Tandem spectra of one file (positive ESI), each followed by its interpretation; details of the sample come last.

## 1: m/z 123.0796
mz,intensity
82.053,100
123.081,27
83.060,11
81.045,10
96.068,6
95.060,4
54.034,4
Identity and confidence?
Composition C8H11O+; not identified further. A better scan would help confirm this. Some main peaks are unassigned, so the spectrum may be mixed. It comes off at 9.3 min.

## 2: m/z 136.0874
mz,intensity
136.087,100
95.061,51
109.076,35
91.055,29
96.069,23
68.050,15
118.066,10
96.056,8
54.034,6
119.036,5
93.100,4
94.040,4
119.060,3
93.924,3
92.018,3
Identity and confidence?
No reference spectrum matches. Formula: undetermined. Neutral losses: HCN to 109.076. By mass alone: 109.076 C6H9N2+, 95.061 C5H7N2+, 91.055 C7H7+, 68.050 C4H6N+, 54.034 C3H4N+. It comes off at 9.3 min.

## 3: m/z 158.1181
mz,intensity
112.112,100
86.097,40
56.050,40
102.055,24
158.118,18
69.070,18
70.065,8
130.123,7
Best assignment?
Ion C8H16NO2+, likely [M+H]+ of C8H15NO2; structure open. (p = 0.87). It comes off at 9.3 min.
Possible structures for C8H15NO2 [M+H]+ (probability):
- 2-(ethenylamino)-4-methylpentanoic acid, C=CNC(CC(C)C)C(=O)O: 13%
- 2-methyl-4-(2-methylpropyl)-1,3-oxazolidin-5-one, CC(C)CC1NC(C)OC1=O: 4%
- none of these: 83%
Peak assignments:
- 56.050: C3H6N+ loss of C5H10O2
- 69.070: C5H9+ loss of C3H7NO2
- 70.065: C4H8N+ loss of C4H8O2
- 86.097: C5H12N+ loss of C3H4O2
- 102.055: C4H8NO2+ loss of C4H8
- 112.112: C7H14N+ loss of CH2O2
- 158.118: C8H16NO2+ (precursor)

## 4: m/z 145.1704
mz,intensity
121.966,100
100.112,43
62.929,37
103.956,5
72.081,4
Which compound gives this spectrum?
Ion C8H21N2+, likely [M+H]+ of C8H20N2; structure open. Some main peaks are unassigned, so the spectrum may be mixed. It comes off at 9.3 min.

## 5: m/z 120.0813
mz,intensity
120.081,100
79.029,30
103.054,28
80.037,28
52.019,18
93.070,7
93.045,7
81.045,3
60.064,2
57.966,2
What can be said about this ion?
Composition C8H10N+; not identified further. It comes off at 9.3 min.

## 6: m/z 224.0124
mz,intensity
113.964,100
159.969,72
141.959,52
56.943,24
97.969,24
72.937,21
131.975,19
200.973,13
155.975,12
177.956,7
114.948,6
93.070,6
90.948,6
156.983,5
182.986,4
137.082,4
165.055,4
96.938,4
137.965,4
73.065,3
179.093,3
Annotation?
Likely inorganic or metal-containing ion. (p = 0.80). It comes off at 9.4 min.

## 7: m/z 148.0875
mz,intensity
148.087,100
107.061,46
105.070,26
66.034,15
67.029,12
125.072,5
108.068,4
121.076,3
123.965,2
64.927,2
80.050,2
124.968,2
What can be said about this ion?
Tentative composition C8H10N3+. A better scan would help confirm this. (p = 0.84). It comes off at 9.4 min.
Peak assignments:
- 66.034: C4H4N+ loss of C4H6N2
- 67.029: C3H3N2+ loss of C5H7N
- 80.050: C5H6N+ loss of C3H4N2
- 107.061: C6H7N2+ loss of C2H3N
- 121.076: C7H9N2+ loss of HCN
- 148.087: C8H10N3+ (precursor)

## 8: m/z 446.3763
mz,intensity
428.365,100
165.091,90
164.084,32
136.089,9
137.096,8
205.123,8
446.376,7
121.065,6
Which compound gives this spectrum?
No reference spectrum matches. Formula: undetermined. Neutral losses: H2O to 428.365. By mass alone: 137.096 C9H13O+, 121.065 C8H9O+. It comes off at 9.4 min.

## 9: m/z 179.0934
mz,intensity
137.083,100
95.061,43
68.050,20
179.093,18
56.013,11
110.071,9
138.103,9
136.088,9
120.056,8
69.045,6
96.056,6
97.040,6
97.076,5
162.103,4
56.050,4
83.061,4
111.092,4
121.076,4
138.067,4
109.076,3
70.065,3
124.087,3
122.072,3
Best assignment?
Composition C8H11N4O+; not identified further. It comes off at 9.4 min.

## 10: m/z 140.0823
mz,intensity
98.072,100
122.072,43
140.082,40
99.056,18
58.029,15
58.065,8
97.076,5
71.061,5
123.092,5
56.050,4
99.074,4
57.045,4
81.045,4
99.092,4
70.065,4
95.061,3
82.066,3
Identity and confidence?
Ion C6H10N3O+, likely [M+H]+ of C6H9N3O; structure open. (p = 0.85). It comes off at 9.4 min.
Peak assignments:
- 56.050: C3H6N+ loss of C3H4N2O
- 58.029: C2H4NO+ loss of C4H6N2
- 58.065: C3H8N+ loss of C3H2N2O
- 71.061: C3H7N2+ loss of C3H3NO
- 97.076: C5H9N2+ loss of HNCO
- 98.072: C4H8N3+ loss of C2H2O
- 99.056: C4H7N2O+ loss of C2H3N
- 122.072: C6H8N3+ loss of H2O
- 140.082: C6H10N3O+ (precursor)

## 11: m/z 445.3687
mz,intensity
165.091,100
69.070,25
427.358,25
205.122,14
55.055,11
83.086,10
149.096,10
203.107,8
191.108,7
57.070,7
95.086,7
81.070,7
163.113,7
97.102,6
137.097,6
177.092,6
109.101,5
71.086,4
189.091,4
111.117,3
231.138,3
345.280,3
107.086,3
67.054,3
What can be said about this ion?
Ion C29H49O3+, likely [M+H]+ of C29H48O3; structure open. It comes off at 9.4 min.

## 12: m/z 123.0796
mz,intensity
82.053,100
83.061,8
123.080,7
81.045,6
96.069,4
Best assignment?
Composition C8H11O+; not identified further. A better scan would help confirm this. Some main peaks are unassigned, so the spectrum may be mixed. It comes off at 9.4 min.

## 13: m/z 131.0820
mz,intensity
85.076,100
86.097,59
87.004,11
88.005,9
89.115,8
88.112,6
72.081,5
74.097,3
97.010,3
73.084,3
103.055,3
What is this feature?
Tentative composition C5H11N2O2+. (p = 0.71). It comes off at 9.4 min.
Possible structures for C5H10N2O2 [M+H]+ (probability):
- O=C(O)C1CCCNN1: 18%
- piperazine-2-carboxylic acid, O=C(O)C1CNCCN1: 8%
- 1-amino-l-proline, NN1CCCC1C(=O)O: 5%
- none of these: 69%
Peak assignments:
- 72.081: C4H10N+ loss of CHNO2
- 85.076: C4H9N2+ loss of CH2O2

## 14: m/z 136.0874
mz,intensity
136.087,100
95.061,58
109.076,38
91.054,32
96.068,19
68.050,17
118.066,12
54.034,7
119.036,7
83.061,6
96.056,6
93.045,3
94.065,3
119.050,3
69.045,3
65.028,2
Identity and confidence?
Tentative composition C7H10N3+. A better scan would help confirm this. (p = 0.69). It comes off at 9.4 min.
Peak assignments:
- 54.034: C3H4N+ loss of C4H6N2
- 68.050: C4H6N+ loss of C3H4N2
- 69.045: C3H5N2+ loss of C4H5N
- 83.061: C4H7N2+ loss of C3H3N
- 93.045: C5H5N2+ loss of C2H5N
- 94.065: C6H8N+ loss of CH2N2
- 95.061: C5H7N2+ loss of C2H3N
- 96.056: C4H6N3+ loss of C3H4
- 109.076: C6H9N2+ loss of HCN
- 136.087: C7H10N3+ (precursor)

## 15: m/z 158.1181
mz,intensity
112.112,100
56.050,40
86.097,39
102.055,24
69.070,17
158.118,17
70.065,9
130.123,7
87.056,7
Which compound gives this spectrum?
Ion C8H16NO2+, likely [M+H]+ of C8H15NO2; structure open. (p = 0.88). It comes off at 9.4 min.
Possible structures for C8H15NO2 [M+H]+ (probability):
- 2-(ethenylamino)-4-methylpentanoic acid, C=CNC(CC(C)C)C(=O)O: 13%
- 2-methyl-4-(2-methylpropyl)-1,3-oxazolidin-5-one, CC(C)CC1NC(C)OC1=O: 4%
- none of these: 83%
Peak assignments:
- 56.050: C3H6N+ loss of C5H10O2
- 69.070: C5H9+ loss of C3H7NO2
- 70.065: C4H8N+ loss of C4H8O2
- 86.097: C5H12N+ loss of C3H4O2
- 102.055: C4H8NO2+ loss of C4H8
- 112.112: C7H14N+ loss of CH2O2
- 130.123: C7H16NO+ loss of CO
- 158.118: C8H16NO2+ (precursor)

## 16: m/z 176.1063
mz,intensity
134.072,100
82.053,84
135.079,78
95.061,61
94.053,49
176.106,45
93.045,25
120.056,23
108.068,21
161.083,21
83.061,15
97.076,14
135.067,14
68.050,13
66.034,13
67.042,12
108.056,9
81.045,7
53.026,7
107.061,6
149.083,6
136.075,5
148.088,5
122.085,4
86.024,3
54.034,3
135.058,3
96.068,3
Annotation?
Tentative composition C11H14NO+. A better scan would help confirm this. (p = 0.86). It comes off at 9.4 min.
Peak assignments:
- 66.034: C4H4N+ loss of C7H10O
- 68.050: C4H6N+ loss of C7H8O
- 120.056: C8H8O+•
- 134.072: C9H10O+•
- 135.067: C8H9NO+•
- 135.079: C9H11O+ loss of C2H3N
- 136.075: C8H10NO+ loss of C3H4
- 161.083: C10H11NO+•
- 176.106: C11H14NO+ (precursor)

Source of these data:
Source: Mus musculus
Instrument: Q Exactive
Dataset: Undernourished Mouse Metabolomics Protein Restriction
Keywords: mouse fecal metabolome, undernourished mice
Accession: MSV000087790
